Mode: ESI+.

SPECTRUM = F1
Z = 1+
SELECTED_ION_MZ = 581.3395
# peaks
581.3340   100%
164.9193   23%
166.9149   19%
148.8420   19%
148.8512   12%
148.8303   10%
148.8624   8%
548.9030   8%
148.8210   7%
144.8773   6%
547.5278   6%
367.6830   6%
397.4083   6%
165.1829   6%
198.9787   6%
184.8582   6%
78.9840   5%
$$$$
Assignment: The ion is C29H54KN2O5S+. Another ion of the same compound would help confirm this. Retention time: 6.8 min. Energy setting: 27.

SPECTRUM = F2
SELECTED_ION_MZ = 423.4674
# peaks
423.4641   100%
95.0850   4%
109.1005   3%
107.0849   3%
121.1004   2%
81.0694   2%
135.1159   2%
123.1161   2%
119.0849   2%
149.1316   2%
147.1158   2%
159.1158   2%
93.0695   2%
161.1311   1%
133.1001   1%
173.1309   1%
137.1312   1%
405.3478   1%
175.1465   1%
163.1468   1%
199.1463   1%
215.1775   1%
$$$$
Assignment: By mass alone: 173.1309 C13H17+, 163.1468 C12H19+, 161.1311 C12H17+, 159.1158 C12H15+, 149.1316 C11H17+, 147.1158 C11H15+, 137.1312 C10H17+, 135.1159 C10H15+, 133.1001 C10H13+, 123.1161 C9H15+, 121.1004 C9H13+, 119.0849 C9H11+, 109.1005 C8H13+, 107.0849 C8H11+, 95.0850 C7H11+, 93.0695 C7H9+, 81.0694 C6H9+. The spectrum may be mixed. Retention time: 6.8 min. Energy setting: 27.

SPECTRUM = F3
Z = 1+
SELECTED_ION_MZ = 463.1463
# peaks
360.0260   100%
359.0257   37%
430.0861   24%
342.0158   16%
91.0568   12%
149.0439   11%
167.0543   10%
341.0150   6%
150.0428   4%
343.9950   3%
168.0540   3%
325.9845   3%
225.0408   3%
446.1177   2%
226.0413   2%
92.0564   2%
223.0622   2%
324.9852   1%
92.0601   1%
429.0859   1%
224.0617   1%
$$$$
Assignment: Likely siloxane background ion. Retention time: 6.8 min. Energy setting: 27.

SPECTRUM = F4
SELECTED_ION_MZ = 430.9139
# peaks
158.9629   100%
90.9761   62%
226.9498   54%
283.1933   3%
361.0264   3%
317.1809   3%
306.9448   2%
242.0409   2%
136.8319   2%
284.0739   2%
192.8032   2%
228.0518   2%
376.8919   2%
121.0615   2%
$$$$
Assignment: Probably not a sample metabolite as such: salt cluster ion, C6H6O12Na7+. Retention time: 6.8 min. Energy setting: 27.

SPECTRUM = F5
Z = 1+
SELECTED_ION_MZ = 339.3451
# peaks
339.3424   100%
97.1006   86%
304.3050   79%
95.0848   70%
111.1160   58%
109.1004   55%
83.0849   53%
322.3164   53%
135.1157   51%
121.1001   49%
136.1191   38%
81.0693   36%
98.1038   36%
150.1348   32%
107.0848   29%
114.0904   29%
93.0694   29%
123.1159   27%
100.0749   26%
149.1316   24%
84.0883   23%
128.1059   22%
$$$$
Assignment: Tentatively the lipid FA 22:1 amide (C22H43NO, [M+H]+). The selected precursor is its M+1 isotope peak. Retention time: 6.8 min. Energy setting: 27.

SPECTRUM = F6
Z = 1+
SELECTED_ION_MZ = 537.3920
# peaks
463.3513   100% (C30H48NaO2+)
537.3876   28% (C33H54NaO4+ precursor)
142.9375   4%
433.3415   1%
445.3389   1%
$$$$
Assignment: Ion C33H54NaO4+, likely [M+Na]+ of C33H54O4; structure open. Another ion of the same compound would help confirm this. Retention time: 6.8 min. Energy setting: 27.

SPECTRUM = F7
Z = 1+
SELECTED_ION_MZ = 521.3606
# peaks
461.3354   100% (C30H46NaO2+)
521.3538   21% (C32H50NaO4+ precursor)
184.0720   12% (C9H12O4+•)
185.0753   3%
461.2977   2%
104.1061   2%
310.2797   1%
496.4966   1%
443.3255   1%
294.2291   1%
133.1442   1%
121.0335   1%
$$$$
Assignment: Tentative composition C32H50NaO4+. Retention time: 6.8 min. Energy setting: 27.

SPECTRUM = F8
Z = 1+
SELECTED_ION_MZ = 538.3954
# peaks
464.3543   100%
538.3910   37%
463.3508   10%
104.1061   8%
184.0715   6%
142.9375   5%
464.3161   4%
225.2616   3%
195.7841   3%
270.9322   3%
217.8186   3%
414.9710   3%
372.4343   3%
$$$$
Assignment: Tentative formulas, best first: C27H56NO9+ 0.39. By mass alone: 104.1061 C5H14NO+. Retention time: 6.8 min. Energy setting: 27.

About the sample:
Species: Helicoverpa armigera
Instrument: Thermo Fusion Tribrid Orbitrap
Sample: time: late response (48 h); material: whole larvae; method: positive mode; treatment: artificial diet (control); medium: artificial diet; chromatography: Reversed phase; ACQUITY UPLC HSS T3 (100 x 2.1mm,1.8um)
Study: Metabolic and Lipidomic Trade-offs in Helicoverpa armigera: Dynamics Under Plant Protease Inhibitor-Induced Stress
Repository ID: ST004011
